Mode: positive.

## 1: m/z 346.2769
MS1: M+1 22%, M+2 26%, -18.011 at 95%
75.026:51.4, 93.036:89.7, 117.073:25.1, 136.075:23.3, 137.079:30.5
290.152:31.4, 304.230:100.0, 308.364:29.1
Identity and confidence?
Precursor loses C3H6 to 304.230. Candidate ion formulas, none certain: C19H40NO2S+ (score 0.15, explains 69%). tR 8.6 min. CE 35.

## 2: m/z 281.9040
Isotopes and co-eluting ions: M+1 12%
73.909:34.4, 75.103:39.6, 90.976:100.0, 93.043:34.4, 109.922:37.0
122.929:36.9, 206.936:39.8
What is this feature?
Reads as inorganic or metal-containing ion. (p = 0.65). tR 8.6 min. CE 35.

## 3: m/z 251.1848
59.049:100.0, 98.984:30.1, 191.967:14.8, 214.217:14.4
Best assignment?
Ion formula probably C12H27O5+. (p = 0.71). tR 8.5 min. CE 35.
Structure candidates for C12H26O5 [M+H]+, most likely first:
- 0.40 Tetrapropylene glycol, CC(O)COC(C)COC(C)COC(C)CO
- 0.60 something else
Fragment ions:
- m/z 59.049 C3H7O+

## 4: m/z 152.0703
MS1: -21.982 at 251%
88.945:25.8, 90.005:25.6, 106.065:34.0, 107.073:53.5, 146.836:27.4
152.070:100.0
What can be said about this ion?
Likely formula C8H9NO2 ([M+H]+, ion C8H10NO2+). (p = 0.87). tR 8.6 min. CE 35.
Structure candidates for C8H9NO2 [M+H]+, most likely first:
- 0.41 N-Phenylglycine, O=C(O)CNc1ccccc1
- 0.04 4-prop-2-ynyl-2,5-dihydro-1H-pyrrole-2-carboxylic acid, C#CCC1=CC(C(=O)O)NC1
- 0.55 something else
Fragment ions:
- m/z 106.065 C7H8N+
- m/z 107.073 C7H9N+•
- m/z 152.070 C8H10NO2+ (precursor)

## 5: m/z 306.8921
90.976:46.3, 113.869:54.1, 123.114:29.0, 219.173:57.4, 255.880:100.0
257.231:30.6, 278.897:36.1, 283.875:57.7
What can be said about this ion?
Reads as inorganic or metal-containing ion. (p = 0.80). tR 8.6 min. CE 35.

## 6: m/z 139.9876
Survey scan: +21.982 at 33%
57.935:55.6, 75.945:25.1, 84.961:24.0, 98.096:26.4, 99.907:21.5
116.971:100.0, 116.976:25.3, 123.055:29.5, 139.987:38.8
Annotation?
Reads as inorganic or metal-containing ion. (p = 0.65). tR 8.5 min. CE 35.

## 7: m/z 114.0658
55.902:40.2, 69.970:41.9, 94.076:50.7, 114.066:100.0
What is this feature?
Ion formula probably C4H8N3O+. This scan alone may not settle the call. tR 8.6 min. CE 35.

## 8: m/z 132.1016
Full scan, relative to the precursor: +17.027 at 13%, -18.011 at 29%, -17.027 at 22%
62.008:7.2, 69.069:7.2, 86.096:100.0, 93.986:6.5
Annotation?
Likely formula C6H13NO2 ([M+H]+, ion C6H14NO2+). Class: Carboxylic acids and derivatives. (p = 0.85). tR 8.6 min. CE 35.
Structure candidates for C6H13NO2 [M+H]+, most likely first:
- 0.36 Leucine, CC(C)CC(N)C(=O)O
- 0.10 Norleucine, CCCCC(N)C(=O)O
- 0.05 Isoleucine, CCC(C)C(N)C(=O)O
- 0.49 something else
Fragment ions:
- m/z 69.069 C5H9+
- m/z 86.096 C5H12N+

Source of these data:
Species: Homo sapiens
Acquired on: Obitrap ID-X Tribrid
Study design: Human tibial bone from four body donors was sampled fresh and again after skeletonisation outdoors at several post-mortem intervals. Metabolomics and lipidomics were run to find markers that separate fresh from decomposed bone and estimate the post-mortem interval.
Run details: decomposition stage: Skeletonised; method: HILIC, positive ESI, metabolomics; time: 872 days post-mortem; material: tibial bone; clinical group: deceased body donor
Study: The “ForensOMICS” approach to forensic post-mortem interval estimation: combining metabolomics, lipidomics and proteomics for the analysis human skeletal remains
